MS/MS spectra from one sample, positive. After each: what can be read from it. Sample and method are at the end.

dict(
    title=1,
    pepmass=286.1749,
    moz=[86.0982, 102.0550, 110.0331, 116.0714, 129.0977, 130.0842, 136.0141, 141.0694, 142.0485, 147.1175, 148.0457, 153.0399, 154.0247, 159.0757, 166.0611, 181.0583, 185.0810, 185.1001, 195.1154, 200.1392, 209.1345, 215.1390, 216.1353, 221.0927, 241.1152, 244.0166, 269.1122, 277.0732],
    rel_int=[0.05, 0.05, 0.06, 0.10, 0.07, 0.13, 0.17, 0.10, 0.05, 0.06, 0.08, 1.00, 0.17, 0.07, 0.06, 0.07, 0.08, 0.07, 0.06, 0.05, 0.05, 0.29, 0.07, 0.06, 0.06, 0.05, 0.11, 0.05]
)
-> Small ions: 159.0757 C6H11N2O3+, 116.0714 C5H10NO2+, 102.0550 C4H8NO2+. No confident formula. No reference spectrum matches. It comes off at 64 s.

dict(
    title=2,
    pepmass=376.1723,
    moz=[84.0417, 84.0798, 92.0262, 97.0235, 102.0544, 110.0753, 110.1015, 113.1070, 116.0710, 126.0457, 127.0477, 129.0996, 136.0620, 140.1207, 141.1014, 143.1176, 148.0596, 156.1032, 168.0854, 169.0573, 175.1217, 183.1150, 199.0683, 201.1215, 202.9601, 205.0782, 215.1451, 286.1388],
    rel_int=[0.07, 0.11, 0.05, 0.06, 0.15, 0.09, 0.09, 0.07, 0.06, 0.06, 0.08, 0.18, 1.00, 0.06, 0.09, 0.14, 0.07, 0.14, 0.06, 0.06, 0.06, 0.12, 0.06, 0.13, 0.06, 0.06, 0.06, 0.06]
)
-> Small ions: 116.0710 C5H10NO2+, 113.1070 C6H13N2+, 102.0544 C4H8NO2+, 84.0798 C5H10N+. No confident formula. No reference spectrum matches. It comes off at 72 s.

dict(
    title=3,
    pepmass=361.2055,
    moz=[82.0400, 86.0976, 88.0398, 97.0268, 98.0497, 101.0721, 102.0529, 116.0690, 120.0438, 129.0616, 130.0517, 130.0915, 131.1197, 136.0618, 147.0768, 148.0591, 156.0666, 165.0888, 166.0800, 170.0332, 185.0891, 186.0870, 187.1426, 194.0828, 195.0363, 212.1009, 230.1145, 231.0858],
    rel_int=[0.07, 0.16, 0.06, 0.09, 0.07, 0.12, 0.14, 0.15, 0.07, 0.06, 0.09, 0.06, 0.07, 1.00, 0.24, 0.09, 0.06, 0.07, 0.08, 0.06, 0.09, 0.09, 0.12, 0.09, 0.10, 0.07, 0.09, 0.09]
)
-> Small ions: 88.0398 C3H6NO2+. No confident formula. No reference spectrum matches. It comes off at 76 s.

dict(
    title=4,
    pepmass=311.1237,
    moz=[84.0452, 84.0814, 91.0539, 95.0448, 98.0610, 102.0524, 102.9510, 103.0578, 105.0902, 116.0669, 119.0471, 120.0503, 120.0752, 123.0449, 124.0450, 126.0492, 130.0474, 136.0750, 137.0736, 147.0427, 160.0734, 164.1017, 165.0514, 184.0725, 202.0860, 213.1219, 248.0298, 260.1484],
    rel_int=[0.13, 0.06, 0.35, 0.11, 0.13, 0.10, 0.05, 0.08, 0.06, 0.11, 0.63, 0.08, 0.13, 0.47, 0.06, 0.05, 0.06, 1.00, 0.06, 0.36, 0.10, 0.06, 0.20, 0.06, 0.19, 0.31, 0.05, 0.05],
    ann=["C4H6NO+", "C5H10N+", "C7H7+ benzyl/tropylium", "", "C5H8NO+", "", "", "", "C5H13O2+", "", "", "", "", "C7H7O2+", "", "", "", "C8H10NO+ tyrosine immonium", "", "C9H7O2+", "", "", "C4H9N2O5+", "", "C12H12NO2+", "C10H17N2O3+", "", ""]
)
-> [M+H]+ of C14H18N2O6, probably Glutamyltyrosine, NC(CCC(=O)NC(Cc1ccc(O)cc1)C(=O)O)C(=O)O. Likely class: Carboxylic acids and derivatives. (p = 0.86). It comes off at 78 s.
Ranked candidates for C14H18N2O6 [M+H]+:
Glutamyltyrosine, NC(CCC(=O)NC(Cc1ccc(O)cc1)C(=O)O)C(=O)O, p=86%
other, p=14%

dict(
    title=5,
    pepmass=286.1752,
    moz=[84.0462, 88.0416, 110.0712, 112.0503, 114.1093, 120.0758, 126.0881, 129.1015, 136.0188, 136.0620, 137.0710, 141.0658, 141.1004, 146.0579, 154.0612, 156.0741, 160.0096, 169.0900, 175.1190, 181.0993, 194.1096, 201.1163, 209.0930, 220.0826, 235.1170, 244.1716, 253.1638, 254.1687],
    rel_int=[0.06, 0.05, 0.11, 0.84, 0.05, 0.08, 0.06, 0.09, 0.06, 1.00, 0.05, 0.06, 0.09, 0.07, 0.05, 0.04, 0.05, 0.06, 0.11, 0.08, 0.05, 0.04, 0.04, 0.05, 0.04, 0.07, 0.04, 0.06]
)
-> Tentative formulas, best first: C13H24N3O4+, score 0.19. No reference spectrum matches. It comes off at 96 s.

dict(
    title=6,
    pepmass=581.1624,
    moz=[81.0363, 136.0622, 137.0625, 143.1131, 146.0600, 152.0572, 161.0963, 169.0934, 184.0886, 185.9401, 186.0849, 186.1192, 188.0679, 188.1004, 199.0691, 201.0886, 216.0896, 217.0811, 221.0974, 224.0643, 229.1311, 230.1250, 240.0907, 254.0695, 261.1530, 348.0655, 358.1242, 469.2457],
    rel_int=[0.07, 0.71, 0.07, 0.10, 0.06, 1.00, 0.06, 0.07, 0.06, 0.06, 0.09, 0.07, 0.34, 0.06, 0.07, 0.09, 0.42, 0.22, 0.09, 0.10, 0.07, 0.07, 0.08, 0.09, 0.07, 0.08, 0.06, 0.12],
    ann=["", "", "", "", "C9H8NO+", "", "C11H13O+", "", "", "", "", "", "", "", "", "", "", "", "", "", "", "", "", "", "", "", "", ""]
)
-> Ion formula probably C20H26N10O9P+. Likely class: Purine nucleotides. (p = 0.64). It comes off at 137 s.
Ranked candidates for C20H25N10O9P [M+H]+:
Nc1nc2c(ncn2C2CC(O)C(COP(=O)(O)OC3CC(n4cnc5c(N)ncnc54)OC3CO)O2)c(=O)[nH]1, p=30%
Nc1nc2c(ncn2C2CC(OP(=O)(O)OCC3OC(n4cnc5c(N)ncnc54)CC3O)C(CO)O2)c(=O)[nH]1, p=7%
Nc1nc2c(ncn2C2OC(COP(=O)(O)OC3CC(n4cnc5c(N)ncnc54)OC3CO)CC2O)c(=O)[nH]1, p=6%
Nc1ncc2ncn(C3CC(OP(=O)(O)OCC4OC(n5cnc6c(=O)[nH]c(N)nc65)CC4O)C(CO)O3)c2n1, p=5%
Nc1nc2c(ncn2C2OC(CO)CC2OP(=O)(O)OCC2OC(n3cnc4c(N)ncnc43)CC2O)c(=O)[nH]1, p=3%
other, p=49%

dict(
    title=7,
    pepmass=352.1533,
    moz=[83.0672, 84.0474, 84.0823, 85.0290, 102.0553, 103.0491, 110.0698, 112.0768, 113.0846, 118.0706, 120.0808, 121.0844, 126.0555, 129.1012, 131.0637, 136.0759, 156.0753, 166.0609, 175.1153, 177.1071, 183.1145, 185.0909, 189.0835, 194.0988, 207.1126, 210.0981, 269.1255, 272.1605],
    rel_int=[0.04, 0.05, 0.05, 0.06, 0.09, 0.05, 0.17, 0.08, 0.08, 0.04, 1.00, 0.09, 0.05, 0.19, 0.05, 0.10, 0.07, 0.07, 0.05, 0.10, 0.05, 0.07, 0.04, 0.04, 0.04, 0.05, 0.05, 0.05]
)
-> Small ions: 120.0808 C8H10N+, 103.0491 C3H7N2O2+, 102.0553 C4H8NO2+, 85.0290 C4H5O2+. Possible markers: 120.0808 (phenylalanine immonium). No confident formula. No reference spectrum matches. It comes off at 143 s.

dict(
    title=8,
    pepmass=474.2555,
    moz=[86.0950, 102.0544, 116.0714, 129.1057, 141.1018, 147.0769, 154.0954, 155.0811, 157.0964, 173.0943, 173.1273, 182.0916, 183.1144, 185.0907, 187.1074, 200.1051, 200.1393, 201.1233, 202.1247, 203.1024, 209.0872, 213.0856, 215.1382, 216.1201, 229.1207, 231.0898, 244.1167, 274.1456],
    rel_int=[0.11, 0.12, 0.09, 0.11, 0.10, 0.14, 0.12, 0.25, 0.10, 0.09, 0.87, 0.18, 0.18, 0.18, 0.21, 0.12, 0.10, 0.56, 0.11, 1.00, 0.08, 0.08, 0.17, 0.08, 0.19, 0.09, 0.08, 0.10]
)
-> Small ions: 116.0714 C5H10NO2+, 102.0544 C4H8NO2+, 86.0950 C5H12N+. No confident formula. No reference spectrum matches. It comes off at 154 s.

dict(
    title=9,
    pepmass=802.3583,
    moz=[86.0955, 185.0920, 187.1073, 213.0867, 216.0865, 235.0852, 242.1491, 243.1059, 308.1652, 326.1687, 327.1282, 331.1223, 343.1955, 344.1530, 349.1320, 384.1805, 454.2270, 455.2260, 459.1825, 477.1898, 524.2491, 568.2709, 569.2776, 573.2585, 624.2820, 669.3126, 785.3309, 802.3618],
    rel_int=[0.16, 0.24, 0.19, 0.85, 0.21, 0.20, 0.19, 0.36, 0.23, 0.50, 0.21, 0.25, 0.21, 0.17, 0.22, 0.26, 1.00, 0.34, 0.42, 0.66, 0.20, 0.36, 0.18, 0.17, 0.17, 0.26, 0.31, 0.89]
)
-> Losses from the precursor: NH3 to 785.3309. Small ions: 86.0955 C5H12N+. Possible markers: 86.0955 (leucine or isoleucine immonium). No confident formula. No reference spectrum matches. It comes off at 154 s.

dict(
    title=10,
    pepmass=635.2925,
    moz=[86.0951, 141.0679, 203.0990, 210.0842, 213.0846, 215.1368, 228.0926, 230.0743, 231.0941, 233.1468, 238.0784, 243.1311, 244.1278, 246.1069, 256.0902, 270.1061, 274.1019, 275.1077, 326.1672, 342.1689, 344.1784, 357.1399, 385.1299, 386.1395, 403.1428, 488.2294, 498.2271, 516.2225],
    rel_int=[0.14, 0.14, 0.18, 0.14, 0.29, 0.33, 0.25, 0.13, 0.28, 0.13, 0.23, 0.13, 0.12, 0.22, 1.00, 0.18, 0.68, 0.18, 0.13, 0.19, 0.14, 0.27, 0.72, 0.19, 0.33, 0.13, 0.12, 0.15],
    ann=["C5H12N+", "", "", "", "", "", "", "", "C4H15N4O7+", "", "C5H12N5O6+", "C6H19N4O6+", "C10H18N3O4+", "C9H16N3O5+", "", "", "C10H16N3O6+", "", "C10H24N5O7+", "", "", "", "C10H21N6O10+", "C12H24N3O11+", "", "C19H38NO13+", "C19H36N3O12+", ""]
)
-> Ion formula probably C25H43N6O13+. A better scan would help confirm this. (p = 0.67). It comes off at 158 s.

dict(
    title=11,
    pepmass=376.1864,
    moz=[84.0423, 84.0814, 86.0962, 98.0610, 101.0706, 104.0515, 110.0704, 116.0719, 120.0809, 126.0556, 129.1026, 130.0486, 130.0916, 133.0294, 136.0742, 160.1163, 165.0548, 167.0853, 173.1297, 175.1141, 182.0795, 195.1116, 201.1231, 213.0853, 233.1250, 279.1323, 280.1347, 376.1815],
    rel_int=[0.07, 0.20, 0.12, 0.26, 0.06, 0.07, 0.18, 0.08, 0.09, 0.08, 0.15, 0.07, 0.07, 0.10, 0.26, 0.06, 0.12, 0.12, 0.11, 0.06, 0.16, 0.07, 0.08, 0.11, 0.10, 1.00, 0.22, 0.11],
    ann=["", "C5H10N+", "C5H12N+", "C5H8NO+", "C4H9N2O+", "", "C5H8N3+", "", "C8H10N+", "C6H8NO2+", "C6H13N2O+", "C5H8NO3+", "", "C8H5O2+", "C8H10NO+", "", "C9H9O3+", "C13H11+", "", "", "C9H12NO3+", "C10H15N2O2+", "C9H17N2O3+", "C9H13N2O4+", "", "C14H19N2O4+", "", "C19H26N3O5+ (precursor)"]
)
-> Ion formula probably C19H26N3O5+. (p = 0.57). It comes off at 159 s.
Ranked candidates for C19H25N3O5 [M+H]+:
Pro-Pro-Tyr, O=C(O)C(Cc1ccc(O)cc1)NC(=O)C1CCCN1C(=O)C1CCCN1, p=30%
other, p=70%

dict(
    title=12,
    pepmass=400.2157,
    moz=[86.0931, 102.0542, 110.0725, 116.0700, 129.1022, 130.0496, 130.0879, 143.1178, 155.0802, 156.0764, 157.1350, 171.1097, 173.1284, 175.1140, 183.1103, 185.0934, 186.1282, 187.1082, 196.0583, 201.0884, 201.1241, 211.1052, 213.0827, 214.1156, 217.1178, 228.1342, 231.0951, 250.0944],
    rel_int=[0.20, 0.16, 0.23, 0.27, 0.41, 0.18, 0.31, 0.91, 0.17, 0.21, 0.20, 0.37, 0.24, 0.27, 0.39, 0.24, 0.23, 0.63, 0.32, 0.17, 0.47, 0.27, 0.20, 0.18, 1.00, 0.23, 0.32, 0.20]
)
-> Small ions: 130.0496 C5H8NO3+, 116.0700 C5H10NO2+, 102.0542 C4H8NO2+. No confident formula. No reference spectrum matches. It comes off at 161 s.

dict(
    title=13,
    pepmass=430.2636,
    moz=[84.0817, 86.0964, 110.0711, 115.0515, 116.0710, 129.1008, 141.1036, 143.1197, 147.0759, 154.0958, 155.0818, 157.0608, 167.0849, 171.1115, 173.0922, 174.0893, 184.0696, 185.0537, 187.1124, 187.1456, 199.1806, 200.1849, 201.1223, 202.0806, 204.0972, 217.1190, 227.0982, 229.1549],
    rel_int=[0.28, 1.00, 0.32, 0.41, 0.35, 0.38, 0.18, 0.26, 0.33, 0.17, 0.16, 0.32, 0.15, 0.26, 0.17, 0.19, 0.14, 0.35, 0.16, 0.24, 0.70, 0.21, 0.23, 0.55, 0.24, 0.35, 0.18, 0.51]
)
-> Small ions: 116.0710 C5H10NO2+, 86.0964 C5H12N+, 84.0817 C5H10N+. Possible markers: 86.0964 (leucine or isoleucine immonium), 84.0817 (lysine or pipecolate immonium). No confident formula. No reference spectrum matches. It comes off at 166 s.

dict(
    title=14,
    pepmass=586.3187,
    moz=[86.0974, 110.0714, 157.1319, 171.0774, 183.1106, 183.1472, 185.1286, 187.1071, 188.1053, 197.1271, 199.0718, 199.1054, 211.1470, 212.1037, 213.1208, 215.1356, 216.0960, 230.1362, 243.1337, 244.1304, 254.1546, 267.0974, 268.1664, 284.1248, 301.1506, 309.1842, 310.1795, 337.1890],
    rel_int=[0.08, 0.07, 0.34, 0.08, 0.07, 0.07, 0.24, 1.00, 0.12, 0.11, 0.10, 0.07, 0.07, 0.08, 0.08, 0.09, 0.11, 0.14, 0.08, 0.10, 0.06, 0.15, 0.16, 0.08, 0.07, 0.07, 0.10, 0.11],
    ann=["C5H12N+", "C5H8N3+", "", "C7H11N2O3+", "", "", "C9H17N2O2+", "C8H15N2O3+", "", "C10H17N2O2+", "", "", "C16H19+", "", "", "", "", "C7H16N7O2+", "", "", "", "", "", "", "", "", "C20H24NO2+", "C18H27NO5+•"]
)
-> Likely formula C25H43N7O9 ([M+H]+, ion C25H44N7O9+). Likely class: Polypeptides. (p = 0.87). It comes off at 169 s.

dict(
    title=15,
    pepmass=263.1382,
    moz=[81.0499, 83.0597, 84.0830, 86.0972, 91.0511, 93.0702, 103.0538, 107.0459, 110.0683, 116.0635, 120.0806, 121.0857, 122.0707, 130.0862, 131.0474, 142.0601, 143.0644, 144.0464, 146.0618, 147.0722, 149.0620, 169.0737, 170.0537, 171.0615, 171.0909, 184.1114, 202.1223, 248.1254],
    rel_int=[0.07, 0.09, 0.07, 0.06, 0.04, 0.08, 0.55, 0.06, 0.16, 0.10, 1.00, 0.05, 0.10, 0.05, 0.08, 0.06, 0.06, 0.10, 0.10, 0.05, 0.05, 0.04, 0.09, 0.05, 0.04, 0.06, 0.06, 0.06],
    ann=["", "C4H7N2+", "", "C5H12N+", "C2H7N2O2+", "C7H9+", "C8H7+", "C2H7N2O3+", "", "", "C8H10N+", "", "", "C6H12NO2+", "", "", "", "", "", "", "", "", "", "", "C11H11N2+", "C13H14N+", "C13H16NO+", ""]
)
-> Ion formula probably C14H19N2O3+. Likely class: Carboxylic acids and derivatives. (p = 0.55). It comes off at 172 s.

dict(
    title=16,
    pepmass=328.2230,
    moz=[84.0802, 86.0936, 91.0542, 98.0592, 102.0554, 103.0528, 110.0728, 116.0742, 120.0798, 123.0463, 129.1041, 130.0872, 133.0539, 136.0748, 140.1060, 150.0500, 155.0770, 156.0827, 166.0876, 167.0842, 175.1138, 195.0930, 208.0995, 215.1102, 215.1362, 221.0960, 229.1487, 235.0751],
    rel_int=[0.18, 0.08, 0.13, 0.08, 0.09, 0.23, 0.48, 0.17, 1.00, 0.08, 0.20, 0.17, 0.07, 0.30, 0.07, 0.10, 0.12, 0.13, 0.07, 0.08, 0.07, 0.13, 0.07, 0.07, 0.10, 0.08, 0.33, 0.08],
    ann=["C5H10N+", "", "C7H7+", "C5H8NO+", "C4H8NO2+", "C8H7+", "", "", "C8H10N+", "", "", "C6H12NO2+", "", "C8H10NO+", "C8H14NO+", "C3H8N3O4+", "", "", "", "C13H11+", "", "", "", "", "", "", "", ""]
)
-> [M+H]+ of C16H29N3O4; a weak lead is Ile-Pro-Val, CCC(C)C(N)C(=O)N1CCCC1C(=O)NC(C(=O)O)C(C)C or something close to it. A better scan would help confirm this. (p = 0.52). It comes off at 179 s.
Ranked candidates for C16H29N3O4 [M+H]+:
Leu-Pro-Val, CC(C)CC(N)C(=O)N1CCCC1C(=O)NC(C(=O)O)C(C)C, p=25%
Ile-Pro-Val, CCC(C)C(N)C(=O)N1CCCC1C(=O)NC(C(=O)O)C(C)C, p=20%
other, p=55%

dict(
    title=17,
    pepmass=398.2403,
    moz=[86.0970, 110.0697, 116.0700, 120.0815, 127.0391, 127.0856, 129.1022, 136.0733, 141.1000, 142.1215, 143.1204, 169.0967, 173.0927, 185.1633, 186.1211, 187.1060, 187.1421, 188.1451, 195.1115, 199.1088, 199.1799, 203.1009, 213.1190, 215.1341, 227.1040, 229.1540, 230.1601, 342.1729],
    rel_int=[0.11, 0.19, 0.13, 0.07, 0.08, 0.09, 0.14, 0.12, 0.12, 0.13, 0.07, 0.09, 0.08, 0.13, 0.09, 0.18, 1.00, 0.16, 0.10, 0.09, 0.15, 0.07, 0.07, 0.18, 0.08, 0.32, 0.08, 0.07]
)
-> Small ions: 120.0815 C8H10N+, 116.0700 C5H10NO2+, 86.0970 C5H12N+. No confident formula. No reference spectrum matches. It comes off at 179 s.

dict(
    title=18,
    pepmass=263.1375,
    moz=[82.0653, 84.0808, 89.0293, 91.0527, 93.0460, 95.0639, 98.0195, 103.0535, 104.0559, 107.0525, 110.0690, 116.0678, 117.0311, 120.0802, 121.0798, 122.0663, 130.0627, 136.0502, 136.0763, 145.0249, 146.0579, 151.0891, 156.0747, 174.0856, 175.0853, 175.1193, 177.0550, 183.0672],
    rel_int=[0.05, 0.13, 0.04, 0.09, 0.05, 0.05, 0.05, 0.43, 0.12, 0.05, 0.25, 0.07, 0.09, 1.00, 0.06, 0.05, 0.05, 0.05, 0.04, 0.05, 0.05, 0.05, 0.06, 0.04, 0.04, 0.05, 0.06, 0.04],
    ann=["C5H8N+", "C5H10N+", "", "", "", "", "", "C8H7+", "", "", "", "", "", "C8H10N+", "", "", "", "", "C8H10NO+", "", "", "", "", "", "C10H11N2O+", "", "C10H9O3+", ""]
)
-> Likely formula C14H18N2O3 ([M+H]+, ion C14H19N2O3+). Likely class: Carboxylic acids and derivatives. (p = 0.77). It comes off at 187 s.

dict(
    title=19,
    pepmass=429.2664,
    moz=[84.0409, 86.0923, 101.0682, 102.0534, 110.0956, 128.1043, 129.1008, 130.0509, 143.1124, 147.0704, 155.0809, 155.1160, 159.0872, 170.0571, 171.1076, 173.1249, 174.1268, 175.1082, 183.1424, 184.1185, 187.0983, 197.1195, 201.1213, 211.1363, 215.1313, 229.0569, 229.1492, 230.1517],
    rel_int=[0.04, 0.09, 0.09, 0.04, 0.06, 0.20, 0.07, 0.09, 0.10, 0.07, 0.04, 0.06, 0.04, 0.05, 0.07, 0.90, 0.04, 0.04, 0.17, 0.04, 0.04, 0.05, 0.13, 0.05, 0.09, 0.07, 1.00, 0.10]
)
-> Ion formula probably C20H37N4O6+. A better scan would help confirm this. It comes off at 190 s.

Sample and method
Organism: Mus musculus
Instrument: maXis
Extract: methanol-water (7:3)
Treatment: gavage of Taurocholic acid
Material: jejunum
Health: healthy
Method: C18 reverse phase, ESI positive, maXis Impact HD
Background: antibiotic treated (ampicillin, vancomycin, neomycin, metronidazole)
Title: Antibiotic Mice All Tissue
Keywords: Antibiotics, Bile Acids, Mice tissue
